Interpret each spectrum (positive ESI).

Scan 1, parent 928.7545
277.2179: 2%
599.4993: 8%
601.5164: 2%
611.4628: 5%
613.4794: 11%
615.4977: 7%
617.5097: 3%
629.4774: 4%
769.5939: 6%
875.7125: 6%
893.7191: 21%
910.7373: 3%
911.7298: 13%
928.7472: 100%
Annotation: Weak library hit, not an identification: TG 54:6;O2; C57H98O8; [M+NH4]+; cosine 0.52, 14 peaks. No formula scored well. Precursor loses NH3 to 911.7298, H2O + NH3 to 893.7191. Eluted at 8.2 min.

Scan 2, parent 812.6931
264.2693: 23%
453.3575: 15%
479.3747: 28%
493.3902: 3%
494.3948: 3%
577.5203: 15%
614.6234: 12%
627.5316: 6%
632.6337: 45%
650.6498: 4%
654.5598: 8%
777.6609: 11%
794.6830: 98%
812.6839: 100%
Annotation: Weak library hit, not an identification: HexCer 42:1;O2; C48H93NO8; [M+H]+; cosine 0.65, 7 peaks. No formula scored well. Precursor loses H2O to 794.6830, H2O + NH3 to 777.6609, C6H12O6 to 632.6337. Eluted at 8.3 min.

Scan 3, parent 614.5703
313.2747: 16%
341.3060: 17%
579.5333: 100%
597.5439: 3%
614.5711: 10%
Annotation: C37H76NO5+; most likely C37H72O5 as [M+NH4]+. No structure assigned. Likely class: Glycerolipids. Eluted at 8.3 min.

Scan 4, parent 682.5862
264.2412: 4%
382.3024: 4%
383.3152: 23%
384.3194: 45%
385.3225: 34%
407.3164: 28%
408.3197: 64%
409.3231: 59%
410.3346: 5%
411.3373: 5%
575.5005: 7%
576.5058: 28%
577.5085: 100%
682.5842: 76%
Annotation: Tentative composition C41H78NO6+. The selected precursor is its M+2 isotope peak. Eluted at 8.4 min.

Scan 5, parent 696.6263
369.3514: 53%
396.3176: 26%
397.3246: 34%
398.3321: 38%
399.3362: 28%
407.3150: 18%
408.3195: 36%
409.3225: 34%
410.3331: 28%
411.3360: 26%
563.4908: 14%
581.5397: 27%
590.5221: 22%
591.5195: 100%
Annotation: Tentative composition C44H83NNaO3+. This ion alone may not settle the call. Eluted at 8.6 min.

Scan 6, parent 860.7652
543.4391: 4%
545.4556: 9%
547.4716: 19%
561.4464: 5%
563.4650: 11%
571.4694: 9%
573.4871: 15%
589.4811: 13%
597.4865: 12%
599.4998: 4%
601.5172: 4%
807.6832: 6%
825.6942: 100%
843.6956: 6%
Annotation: Ion formula C54H102NO6+; adduct and structure open. Eluted at 8.6 min.

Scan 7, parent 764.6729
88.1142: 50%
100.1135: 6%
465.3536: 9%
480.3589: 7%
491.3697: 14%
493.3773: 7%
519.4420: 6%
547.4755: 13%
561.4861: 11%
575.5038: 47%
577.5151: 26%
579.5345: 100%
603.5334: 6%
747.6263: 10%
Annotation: C47H90NO6+; most likely C47H86O6 as [M+NH4]+. No structure assigned. Eluted at 8.6 min.

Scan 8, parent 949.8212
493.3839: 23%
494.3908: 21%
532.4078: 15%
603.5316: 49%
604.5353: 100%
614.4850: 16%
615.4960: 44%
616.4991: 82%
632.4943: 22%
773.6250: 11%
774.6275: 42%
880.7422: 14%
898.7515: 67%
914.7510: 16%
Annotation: Tentative composition C57H109N2O8+. This ion alone may not settle the call. Eluted at 8.7 min.

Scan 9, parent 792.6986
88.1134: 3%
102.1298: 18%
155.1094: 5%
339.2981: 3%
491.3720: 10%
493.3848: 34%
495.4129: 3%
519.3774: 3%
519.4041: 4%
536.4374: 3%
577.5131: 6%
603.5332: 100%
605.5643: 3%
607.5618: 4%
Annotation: Tentative composition C49H94NO6+. Eluted at 8.8 min.

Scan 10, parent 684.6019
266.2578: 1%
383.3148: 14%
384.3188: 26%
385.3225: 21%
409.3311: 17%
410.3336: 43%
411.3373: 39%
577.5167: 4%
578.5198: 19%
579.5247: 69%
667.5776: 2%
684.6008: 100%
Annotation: Tentative composition C41H80NO6+. The selected precursor is its M+2 isotope peak. Eluted at 8.8 min.

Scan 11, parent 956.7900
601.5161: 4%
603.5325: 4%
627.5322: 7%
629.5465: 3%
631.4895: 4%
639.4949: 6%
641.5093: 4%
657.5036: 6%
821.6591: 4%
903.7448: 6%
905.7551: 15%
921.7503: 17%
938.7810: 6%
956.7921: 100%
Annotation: Tentative composition C59H106NO8+. Eluted at 9.0 min.

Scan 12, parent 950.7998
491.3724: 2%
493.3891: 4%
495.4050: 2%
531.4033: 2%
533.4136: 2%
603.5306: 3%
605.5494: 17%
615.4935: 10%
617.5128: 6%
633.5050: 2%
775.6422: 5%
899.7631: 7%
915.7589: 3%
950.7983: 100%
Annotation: Tentative composition C57H108NO9+. Eluted at 9.0 min.

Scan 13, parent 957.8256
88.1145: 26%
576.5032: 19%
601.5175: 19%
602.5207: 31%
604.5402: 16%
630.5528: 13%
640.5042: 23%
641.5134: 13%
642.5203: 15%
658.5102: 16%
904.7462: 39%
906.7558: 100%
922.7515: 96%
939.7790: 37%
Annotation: Tentative composition C59H109N2O7+. This ion alone may not settle the call. Eluted at 9.1 min.

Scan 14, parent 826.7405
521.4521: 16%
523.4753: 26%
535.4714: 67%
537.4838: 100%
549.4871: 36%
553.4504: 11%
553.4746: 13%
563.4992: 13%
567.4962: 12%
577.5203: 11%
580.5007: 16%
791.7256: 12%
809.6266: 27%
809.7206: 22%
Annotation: Peaks explained: 809.7206 C50H97O7+, 523.4753 C33H63O4+. Ion formula C50H100NO7+; adduct and structure open. Eluted at 9.1 min.

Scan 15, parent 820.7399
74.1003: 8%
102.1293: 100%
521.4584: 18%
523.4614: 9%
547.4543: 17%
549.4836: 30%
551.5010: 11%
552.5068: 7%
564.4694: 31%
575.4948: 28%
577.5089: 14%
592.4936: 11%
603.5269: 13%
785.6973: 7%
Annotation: Tentative composition C51H98NO6+. Likely class: Glycerolipids. Eluted at 9.2 min.

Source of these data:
Species: Homo sapiens
Dose: 1 uM
Method: positive ion mode
Material: white adipose tissue
Time: 7 days
Dataset: Metabolomics Workbench ST000675 - GNPS - Effects of rosiglitazone treatment on lipid composition
MassIVE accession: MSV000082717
